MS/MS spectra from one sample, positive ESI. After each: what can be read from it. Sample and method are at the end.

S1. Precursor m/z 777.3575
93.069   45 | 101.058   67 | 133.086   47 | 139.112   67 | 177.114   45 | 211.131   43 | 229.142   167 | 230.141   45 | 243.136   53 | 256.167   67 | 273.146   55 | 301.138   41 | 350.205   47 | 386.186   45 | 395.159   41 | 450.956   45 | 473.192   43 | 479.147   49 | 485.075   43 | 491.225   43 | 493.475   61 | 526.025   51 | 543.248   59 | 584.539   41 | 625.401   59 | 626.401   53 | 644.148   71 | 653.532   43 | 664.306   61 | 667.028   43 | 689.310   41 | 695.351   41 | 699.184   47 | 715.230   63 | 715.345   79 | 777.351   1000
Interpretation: Low-mass fragments fit 139.112 C9H15O+, 133.086 C6H13O3+. Often a marker: 133.086 (polyethylene glycol unit); isomers are possible. Retention time: 257 s.

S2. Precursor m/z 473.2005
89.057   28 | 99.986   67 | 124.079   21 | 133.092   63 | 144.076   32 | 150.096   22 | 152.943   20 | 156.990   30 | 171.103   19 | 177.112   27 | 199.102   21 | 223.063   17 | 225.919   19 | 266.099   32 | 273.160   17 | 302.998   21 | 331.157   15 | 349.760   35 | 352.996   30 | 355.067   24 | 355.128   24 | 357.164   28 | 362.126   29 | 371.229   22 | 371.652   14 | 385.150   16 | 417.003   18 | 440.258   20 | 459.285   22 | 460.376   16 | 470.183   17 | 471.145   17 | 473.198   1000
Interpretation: Best ion formula, uncertain: C20H34NaO11+. Another ion of the same compound would help confirm this. Retention time: 213 s.

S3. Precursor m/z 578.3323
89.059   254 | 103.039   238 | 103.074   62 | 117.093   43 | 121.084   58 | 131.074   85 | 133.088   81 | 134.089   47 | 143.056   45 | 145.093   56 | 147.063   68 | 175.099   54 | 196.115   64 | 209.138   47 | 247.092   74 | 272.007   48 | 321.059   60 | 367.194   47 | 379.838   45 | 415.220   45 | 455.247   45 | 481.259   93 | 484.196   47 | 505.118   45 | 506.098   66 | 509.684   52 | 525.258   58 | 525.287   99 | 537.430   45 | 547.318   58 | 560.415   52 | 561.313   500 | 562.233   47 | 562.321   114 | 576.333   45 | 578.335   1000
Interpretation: Low-mass fragments fit 103.039 C4H7O3+, 89.059 C4H9O2+. Often a marker: 89.059 (polyethylene glycol unit); isomers are possible. Retention time: 181 s.

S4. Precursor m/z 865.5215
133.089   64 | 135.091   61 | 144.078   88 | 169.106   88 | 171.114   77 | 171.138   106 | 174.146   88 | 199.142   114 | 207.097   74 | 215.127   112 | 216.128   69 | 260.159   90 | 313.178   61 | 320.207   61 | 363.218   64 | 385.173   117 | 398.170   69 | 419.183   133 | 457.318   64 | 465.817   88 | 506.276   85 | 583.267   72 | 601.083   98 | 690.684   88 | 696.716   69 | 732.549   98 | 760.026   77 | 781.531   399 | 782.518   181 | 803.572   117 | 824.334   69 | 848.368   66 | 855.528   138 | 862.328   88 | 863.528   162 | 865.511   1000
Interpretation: Low-mass fragments fit 171.138 C10H19O2+, 135.091 C8H11N2+. Retention time: 350 s.

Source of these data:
Sample origin: Homo sapiens
Mass spectrometer: maXis impact HD
Extract: 90% ethanol-water
Method: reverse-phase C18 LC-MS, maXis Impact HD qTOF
Material: stool (fecal swab)
Dataset: American Gut Phase 1 - Metabolomics
Accession: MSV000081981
